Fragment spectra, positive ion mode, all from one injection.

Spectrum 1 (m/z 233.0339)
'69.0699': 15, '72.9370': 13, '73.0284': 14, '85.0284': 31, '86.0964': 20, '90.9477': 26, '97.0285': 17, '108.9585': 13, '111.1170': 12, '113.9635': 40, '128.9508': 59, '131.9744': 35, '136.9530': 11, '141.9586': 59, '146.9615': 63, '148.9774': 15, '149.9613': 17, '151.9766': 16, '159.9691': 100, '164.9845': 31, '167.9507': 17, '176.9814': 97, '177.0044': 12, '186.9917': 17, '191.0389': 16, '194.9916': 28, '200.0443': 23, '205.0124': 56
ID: Reads as inorganic or metal-containing ion. (p = 0.80). RT 24 s.

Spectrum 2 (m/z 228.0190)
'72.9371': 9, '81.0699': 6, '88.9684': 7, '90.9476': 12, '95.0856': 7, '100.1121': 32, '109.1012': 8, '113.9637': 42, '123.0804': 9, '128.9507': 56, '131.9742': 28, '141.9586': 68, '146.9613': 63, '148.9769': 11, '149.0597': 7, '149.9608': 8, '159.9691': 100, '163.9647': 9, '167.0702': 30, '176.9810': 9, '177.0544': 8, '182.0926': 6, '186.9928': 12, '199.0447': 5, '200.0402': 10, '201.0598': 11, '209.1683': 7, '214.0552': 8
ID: Reads as iron adduct ion (FeC7H12N2O3+). (p = 0.84). RT 24 s.

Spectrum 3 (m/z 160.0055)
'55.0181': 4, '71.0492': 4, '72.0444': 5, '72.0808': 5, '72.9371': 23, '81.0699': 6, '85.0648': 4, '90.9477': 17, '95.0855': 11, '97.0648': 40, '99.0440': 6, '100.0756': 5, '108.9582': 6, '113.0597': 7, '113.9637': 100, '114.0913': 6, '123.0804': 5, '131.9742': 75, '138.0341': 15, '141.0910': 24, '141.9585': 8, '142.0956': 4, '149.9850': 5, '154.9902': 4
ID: Losses from the precursor: C2H4 to 131.9742, C2H6O to 113.9637. By mass alone: 72.0444 C3H6NO+. RT 24 s.

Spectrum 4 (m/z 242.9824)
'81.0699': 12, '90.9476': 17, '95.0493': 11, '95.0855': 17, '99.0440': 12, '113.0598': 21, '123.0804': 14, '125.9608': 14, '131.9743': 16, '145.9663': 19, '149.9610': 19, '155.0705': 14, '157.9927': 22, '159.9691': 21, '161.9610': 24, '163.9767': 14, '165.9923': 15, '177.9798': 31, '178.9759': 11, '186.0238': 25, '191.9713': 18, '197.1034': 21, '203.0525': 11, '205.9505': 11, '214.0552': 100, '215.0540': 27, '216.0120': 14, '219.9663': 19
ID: Reads as inorganic or metal-containing ion. A better scan would help confirm this. (p = 0.78). RT 25 s.

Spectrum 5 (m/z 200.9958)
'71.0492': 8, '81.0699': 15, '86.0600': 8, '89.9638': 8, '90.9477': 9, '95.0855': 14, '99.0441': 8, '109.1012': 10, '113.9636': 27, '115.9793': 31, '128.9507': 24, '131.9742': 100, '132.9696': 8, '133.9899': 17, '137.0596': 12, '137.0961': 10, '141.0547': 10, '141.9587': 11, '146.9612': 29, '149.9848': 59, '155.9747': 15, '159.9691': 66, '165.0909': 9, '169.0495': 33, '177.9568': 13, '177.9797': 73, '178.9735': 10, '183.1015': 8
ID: Reads as inorganic or metal-containing ion. (p = 0.80). RT 26 s.

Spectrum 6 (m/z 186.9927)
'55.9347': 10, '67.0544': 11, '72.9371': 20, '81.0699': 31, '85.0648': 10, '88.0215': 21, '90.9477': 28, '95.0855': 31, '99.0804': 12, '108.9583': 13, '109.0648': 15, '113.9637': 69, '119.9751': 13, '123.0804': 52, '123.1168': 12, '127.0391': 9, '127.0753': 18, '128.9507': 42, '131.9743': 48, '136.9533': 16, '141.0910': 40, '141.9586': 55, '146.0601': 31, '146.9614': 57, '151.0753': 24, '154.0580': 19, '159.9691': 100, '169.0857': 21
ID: Reads as inorganic or metal-containing ion. (p = 0.80). RT 26 s.

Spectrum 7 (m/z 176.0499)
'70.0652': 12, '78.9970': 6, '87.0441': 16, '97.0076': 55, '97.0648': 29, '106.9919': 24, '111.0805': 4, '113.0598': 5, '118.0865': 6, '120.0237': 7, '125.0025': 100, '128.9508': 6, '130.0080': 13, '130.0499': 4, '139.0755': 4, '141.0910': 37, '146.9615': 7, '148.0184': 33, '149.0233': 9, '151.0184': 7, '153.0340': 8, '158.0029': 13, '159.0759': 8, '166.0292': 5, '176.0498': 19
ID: Losses from the precursor: C2H4 to 148.0184, C2H6O to 130.0080. By mass alone: 97.0648 C6H9O+, 87.0441 C4H7O2+, 70.0652 C4H8N+. RT 27 s.

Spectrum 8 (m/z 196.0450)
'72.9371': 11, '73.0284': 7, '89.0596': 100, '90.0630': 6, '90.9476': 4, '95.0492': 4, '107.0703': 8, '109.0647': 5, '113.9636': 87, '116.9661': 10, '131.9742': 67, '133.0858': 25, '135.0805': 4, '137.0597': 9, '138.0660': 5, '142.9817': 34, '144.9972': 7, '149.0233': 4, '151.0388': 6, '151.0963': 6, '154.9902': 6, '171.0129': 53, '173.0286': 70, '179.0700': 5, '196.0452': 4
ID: No annotation. RT 29 s.

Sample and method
Source given for the study: built environment
Mass spectrometer: Q Exactive
Setting: office building
Extract: 50% ethanol
Method: C18 positive ESI Q Exactive Plus
Material: plastic surface swab
Surface location: cafe counter
Title: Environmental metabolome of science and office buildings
